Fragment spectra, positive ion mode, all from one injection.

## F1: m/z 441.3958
55.055 (2) / 57.071 (19) [C4H9+] / 59.061 (100) / 71.086 (24) [C5H11+] / 83.050 (3) / 85.102 (14) [C6H13+] / 88.113 (3) / 91.929 (3) / 101.060 (13) [C5H9O2+] / 111.045 (22) [C6H7O2+] / 129.055 (29) [C6H9O3+] / 133.066 (3) / 147.066 (17) [C6H11O4+] / 148.069 (2) / 210.886 (3) / 241.181 (3) / 323.390 (2)
Interpretation: Likely formula C27H52O4 ([M+H]+, ion C27H53O4+). Class: Fatty Acyls. It comes off at 6.3 min.
Ranked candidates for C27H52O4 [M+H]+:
  CCCCCCCCCCCCCOC(=O)CCCCC(=O)OCCCCCCCC (in silico) (0.14)
  other (0.86)

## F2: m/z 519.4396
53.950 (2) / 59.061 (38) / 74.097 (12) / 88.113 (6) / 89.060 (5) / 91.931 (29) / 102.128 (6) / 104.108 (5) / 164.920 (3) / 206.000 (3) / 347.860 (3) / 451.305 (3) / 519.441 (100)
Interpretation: Ion formula C31H60NaO4+; adduct and structure open. Another ion of the same compound would help confirm this. It comes off at 6.5 min.

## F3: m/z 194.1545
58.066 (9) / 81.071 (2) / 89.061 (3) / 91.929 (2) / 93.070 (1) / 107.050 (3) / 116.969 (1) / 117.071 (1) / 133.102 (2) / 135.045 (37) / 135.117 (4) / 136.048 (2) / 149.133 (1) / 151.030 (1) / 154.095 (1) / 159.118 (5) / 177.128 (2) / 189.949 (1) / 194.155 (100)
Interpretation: Likely formula C12H19NO ([M+H]+, ion C12H20NO+). It comes off at 6.2 min.

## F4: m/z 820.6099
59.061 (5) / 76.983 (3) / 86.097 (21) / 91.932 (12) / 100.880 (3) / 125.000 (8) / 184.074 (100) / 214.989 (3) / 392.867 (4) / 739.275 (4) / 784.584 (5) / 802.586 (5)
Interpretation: Fragments with one fitting formula: 86.097 C5H12N+, 59.061 C2H7N2+. It comes off at 6.3 min.

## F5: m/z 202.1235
102.092 (1) / 145.089 (1) / 173.084 (1) / 174.092 (42) [C11H12NO+ loss of C2H4] / 175.095 (4) / 202.123 (100) [C13H16NO+ precursor]
Interpretation: Tentatively 6-ethoxy-2,4-dimethylquinoline, CCOc1ccc2nc(C)cc(C)c2c1 (C13H15NO, [M+H]+). It comes off at 6.3 min.
Ranked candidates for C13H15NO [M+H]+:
  6-ethoxy-2,4-dimethylquinoline, CCOc1ccc2nc(C)cc(C)c2c1 (0.67)
  other (0.33)

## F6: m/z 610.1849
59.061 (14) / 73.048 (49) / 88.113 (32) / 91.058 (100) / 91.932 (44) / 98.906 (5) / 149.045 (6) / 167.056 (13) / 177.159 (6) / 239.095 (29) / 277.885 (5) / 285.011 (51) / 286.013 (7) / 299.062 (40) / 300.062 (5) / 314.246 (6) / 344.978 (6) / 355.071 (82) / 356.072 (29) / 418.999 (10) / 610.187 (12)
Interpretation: Reads as siloxane background ion. It comes off at 6.2 min.

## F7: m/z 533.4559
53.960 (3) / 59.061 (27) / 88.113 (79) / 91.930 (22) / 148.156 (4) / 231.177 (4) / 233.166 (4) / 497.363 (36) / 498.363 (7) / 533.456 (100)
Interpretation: Ion formula C32H62NaO4+; adduct and structure open. Another ion of the same compound would help confirm this. Much of the strong signal is not assigned to this ion. It comes off at 6.3 min.

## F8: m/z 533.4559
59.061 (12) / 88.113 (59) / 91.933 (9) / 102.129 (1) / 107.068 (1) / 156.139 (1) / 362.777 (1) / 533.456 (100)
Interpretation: Ion formula C32H62NaO4+; adduct and structure open. Another ion of the same compound would help confirm this. It comes off at 6.4 min.

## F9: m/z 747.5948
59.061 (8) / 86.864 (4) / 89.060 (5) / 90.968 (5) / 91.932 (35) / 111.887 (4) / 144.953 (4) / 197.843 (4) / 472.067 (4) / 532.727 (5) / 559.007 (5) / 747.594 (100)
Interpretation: Ion formula probably C42H84O8P+. This scan alone may not settle the call. It comes off at 6.5 min.

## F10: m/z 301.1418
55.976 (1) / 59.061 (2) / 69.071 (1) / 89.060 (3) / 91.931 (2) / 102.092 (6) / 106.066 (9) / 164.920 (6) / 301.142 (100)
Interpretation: Fragments with one fitting formula: 106.066 C7H8N+, 89.060 C4H9O2+, 69.071 C5H9+, 59.061 C2H7N2+. Commonly read as 89.060 (polyethylene glycol unit), though other structures fit. It comes off at 6.5 min.

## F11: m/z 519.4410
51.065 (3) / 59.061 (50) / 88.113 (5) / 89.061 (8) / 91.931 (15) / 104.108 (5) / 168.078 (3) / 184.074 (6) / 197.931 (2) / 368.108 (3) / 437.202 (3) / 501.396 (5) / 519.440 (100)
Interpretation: Ion formula C31H60NaO4+; adduct and structure open. Another ion of the same compound would help confirm this. It comes off at 6.4 min.

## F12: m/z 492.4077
59.061 (17) / 60.082 (5) [C3H10N+] / 88.113 (31) [C5H14N+] / 91.931 (2) / 95.086 (1) / 102.129 (100) [C6H16N+] / 103.132 (4) / 165.091 (1)
Interpretation: Ion formula probably C30H54NO4+. It comes off at 6.3 min.

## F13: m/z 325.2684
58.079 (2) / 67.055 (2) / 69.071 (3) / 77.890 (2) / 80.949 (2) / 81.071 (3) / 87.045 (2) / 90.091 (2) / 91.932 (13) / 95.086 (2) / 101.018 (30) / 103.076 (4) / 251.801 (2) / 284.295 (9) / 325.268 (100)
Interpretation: Fragments with one fitting formula: 95.086 C7H11+, 90.091 C4H12NO+, 87.045 C4H7O2+, 81.071 C6H9+, 69.071 C5H9+, 67.055 C5H7+. It comes off at 6.3 min.

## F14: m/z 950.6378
107.050 (1) / 161.096 (2) / 163.112 (2) / 184.074 (4) / 188.084 (4) / 203.107 (19) [C13H15O2+] / 204.111 (2) / 219.175 (2) / 259.170 (100) [C17H23O2+] / 260.173 (12) / 267.124 (2) / 323.187 (1) / 415.174 (1)
Interpretation: Ion formula probably C56H88NO11+. It comes off at 6.4 min.

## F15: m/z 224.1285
58.066 (13) [C3H8N+] / 60.082 (10) [C3H10N+] / 79.055 (17) [C6H7+] / 88.113 (15) [C5H14N+] / 91.055 (9) [C7H7+] / 91.932 (3) / 93.071 (57) [C7H9+] / 102.129 (62) / 119.019 (9) / 119.050 (2) / 121.065 (30) [C8H9O+] / 138.986 (3) / 140.030 (3) / 141.014 (3) / 142.035 (7) / 149.024 (12) / 156.012 (3) / 165.055 (55) [C9H9O3+ loss of C3H9N] / 182.041 (3) / 182.084 (2) / 183.092 (11) / 224.129 (100) [C12H18NO3+ precursor]
Interpretation: Ion formula C12H18NO3+; adduct and structure open. It comes off at 6.3 min.

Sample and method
Species: Homo sapiens
Instrument: Q-Exactive
Preparation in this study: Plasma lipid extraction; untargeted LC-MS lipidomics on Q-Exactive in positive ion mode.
Material: plasma
Clinical group: early-stage lung cancer
Method: positive mode LC-MS, Q-Exactive
Project: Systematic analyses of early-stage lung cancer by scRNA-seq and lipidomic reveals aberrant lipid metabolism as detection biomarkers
